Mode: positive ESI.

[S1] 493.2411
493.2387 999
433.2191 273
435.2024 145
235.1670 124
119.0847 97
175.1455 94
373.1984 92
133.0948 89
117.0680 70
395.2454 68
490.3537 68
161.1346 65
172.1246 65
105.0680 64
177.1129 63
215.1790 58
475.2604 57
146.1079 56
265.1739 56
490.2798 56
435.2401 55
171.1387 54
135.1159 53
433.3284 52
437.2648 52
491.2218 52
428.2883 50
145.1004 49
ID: Precursor loses C2H4O2 to 433.2191. Assigned ions: 373.1984 C22H29O5+, 215.1790 C16H23+, 135.1159 C10H15+, 119.0847 C9H11+. Tentative composition C24H38NaO9+. Observed at 4.1 min.

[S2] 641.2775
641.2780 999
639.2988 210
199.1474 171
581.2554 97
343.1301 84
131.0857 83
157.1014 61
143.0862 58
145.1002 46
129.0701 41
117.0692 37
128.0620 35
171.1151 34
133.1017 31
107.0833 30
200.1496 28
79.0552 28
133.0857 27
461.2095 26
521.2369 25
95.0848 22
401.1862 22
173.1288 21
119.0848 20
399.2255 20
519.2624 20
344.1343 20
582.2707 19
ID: Precursor loses C2H4O2 to 581.2554. Low-mass fragments fit 145.1002 C11H13+, 133.0857 C6H13O3+, 119.0848 C9H11+, 117.0692 C9H9+, 95.0848 C7H11+. No confident formula. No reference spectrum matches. Observed at 4.1 min.

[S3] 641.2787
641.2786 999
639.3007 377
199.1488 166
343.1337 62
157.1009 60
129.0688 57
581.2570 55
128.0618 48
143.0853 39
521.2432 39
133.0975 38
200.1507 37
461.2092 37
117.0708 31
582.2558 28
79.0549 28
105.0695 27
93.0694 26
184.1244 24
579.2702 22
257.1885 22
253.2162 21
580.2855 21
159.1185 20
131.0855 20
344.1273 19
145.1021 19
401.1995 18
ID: Precursor loses C2H4O2 to 581.2570. Low-mass fragments fit 157.1009 C12H13+, 143.0853 C11H11+, 129.0688 C10H9+, 105.0695 C8H9+, 93.0694 C7H9+. No confident formula. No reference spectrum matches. Observed at 4.1 min.

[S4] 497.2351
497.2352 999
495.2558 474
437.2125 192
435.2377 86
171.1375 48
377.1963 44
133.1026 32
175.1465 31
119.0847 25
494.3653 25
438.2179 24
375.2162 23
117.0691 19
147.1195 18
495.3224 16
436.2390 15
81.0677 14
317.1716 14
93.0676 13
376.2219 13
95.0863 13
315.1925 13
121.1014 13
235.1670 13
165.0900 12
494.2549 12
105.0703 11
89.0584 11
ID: Precursor loses C2H4O2 to 437.2125. Tentative composition C23H38NaO10+. Another ion of the same compound would help confirm this. Observed at 4.2 min.

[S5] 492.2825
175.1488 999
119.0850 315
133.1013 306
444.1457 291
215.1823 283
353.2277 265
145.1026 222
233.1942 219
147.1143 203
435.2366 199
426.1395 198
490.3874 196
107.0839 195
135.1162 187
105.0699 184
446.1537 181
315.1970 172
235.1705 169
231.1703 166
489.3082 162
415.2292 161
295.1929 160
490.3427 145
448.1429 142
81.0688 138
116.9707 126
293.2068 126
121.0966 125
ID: Main product ions: 293.2068 C19H27F2+, 175.1488 C10H20FO+, 135.1162 C10H15+, 119.0850 C9H11+, 81.0688 C6H9+. Tentative composition C30H36F2N3O+. Observed at 4.2 min.

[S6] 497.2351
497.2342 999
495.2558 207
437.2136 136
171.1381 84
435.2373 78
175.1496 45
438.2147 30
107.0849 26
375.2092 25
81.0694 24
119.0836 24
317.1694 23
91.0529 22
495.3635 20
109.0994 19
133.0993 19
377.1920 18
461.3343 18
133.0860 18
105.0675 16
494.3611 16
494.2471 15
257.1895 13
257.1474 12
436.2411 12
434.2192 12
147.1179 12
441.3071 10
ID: Precursor loses C2H4O2 to 437.2136, C6H12O6 to 317.1694. Tentative composition C23H38NaO10+. Another ion of the same compound would help confirm this. Observed at 4.2 min.

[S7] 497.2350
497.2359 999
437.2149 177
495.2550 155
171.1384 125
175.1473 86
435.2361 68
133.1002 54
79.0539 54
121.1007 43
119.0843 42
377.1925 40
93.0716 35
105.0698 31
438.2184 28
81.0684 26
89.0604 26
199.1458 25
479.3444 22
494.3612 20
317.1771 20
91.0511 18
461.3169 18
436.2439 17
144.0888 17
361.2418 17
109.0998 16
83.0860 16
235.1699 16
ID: Fragment formulas: 437.2149 C23H33O8+, 175.1473 C13H19+, 133.1002 C10H13+, 79.0539 C6H7+. Tentative composition C23H38NaO10+. Observed at 4.2 min.

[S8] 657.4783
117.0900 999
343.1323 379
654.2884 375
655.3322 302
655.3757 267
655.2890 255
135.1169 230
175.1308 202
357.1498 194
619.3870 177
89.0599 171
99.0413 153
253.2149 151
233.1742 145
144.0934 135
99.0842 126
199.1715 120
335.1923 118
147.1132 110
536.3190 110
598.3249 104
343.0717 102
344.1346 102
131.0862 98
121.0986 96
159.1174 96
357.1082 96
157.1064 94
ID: Tentative composition C33H69O12+. A better scan would help confirm this. Observed at 4.2 min.

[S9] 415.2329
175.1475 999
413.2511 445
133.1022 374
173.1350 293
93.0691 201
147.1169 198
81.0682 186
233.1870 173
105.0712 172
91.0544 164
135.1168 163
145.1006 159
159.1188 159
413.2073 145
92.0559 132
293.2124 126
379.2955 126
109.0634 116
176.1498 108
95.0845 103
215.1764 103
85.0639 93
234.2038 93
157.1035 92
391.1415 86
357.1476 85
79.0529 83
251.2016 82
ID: Tentative composition C21H35O8+. A better scan would help confirm this. Observed at 4.2 min.

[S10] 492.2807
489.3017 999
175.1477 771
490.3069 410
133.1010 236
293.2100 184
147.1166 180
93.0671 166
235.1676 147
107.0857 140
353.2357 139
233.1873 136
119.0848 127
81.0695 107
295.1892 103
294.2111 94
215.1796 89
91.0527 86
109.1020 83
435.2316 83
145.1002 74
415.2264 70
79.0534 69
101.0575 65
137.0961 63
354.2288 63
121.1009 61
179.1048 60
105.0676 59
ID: Fragments: 293.2100 C18H29O3+, 235.1676 C15H23O2+, 175.1477 C13H19+, 147.1166 C11H15+, 133.1010 C10H13+, 107.0857 C8H11+. Tentative composition C23H42NO10+. Observed at 4.2 min.

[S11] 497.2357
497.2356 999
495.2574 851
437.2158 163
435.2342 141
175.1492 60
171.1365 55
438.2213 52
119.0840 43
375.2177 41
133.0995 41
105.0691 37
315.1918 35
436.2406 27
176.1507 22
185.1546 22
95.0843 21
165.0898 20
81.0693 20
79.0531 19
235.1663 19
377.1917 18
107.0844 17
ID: Fragment formulas: 437.2158 C23H33O8+, 435.2342 C22H36NaO7+, 171.1365 C10H19O2+, 133.0995 C10H13+, 119.0840 C9H11+, 105.0691 C8H9+. Tentative composition C23H38NaO10+. Observed at 4.2 min.

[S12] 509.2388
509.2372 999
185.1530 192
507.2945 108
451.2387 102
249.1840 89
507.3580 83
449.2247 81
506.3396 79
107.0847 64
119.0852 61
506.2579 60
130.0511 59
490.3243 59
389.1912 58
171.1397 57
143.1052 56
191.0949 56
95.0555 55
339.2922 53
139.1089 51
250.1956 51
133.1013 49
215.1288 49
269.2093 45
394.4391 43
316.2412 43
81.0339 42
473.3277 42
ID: Low-mass fragments fit 119.0852 C9H11+, 107.0847 C8H11+. No confident formula. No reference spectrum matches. Observed at 4.2 min.

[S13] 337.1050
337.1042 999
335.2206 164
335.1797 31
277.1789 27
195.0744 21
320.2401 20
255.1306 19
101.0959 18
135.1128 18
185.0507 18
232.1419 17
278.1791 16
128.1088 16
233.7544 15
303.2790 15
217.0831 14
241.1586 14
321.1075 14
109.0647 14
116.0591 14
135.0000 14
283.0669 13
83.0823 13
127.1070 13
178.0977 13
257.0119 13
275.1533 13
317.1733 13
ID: Low-mass fragments fit 109.0647 C7H9O+, 101.0959 C6H13O+. No confident formula. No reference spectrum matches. Observed at 4.2 min.

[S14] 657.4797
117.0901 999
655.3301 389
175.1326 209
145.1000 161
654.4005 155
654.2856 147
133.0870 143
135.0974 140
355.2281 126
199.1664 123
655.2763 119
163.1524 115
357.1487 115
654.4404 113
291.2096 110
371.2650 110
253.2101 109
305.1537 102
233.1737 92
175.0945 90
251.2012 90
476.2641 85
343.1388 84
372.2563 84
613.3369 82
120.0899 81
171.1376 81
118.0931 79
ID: Tentative composition C33H69O12+. A better scan would help confirm this. Observed at 4.2 min.

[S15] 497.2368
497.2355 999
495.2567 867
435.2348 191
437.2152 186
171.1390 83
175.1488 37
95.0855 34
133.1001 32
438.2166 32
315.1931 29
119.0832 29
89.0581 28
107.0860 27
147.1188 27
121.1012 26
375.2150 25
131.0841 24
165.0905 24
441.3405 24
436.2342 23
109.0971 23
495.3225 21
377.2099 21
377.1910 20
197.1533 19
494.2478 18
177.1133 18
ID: Precursor loses C2H4O2 to 437.2152. Tentative composition C23H38NaO10+. Another ion of the same compound would help confirm this. Observed at 4.2 min.

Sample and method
Sample origin: Homo sapiens
Acquired on: maXis
Material: feces (swab extract)
Extract: 90% ethanol-water
Project: AMG Veg 500 09222016
Tags: fecal, American Gut, plant eaters
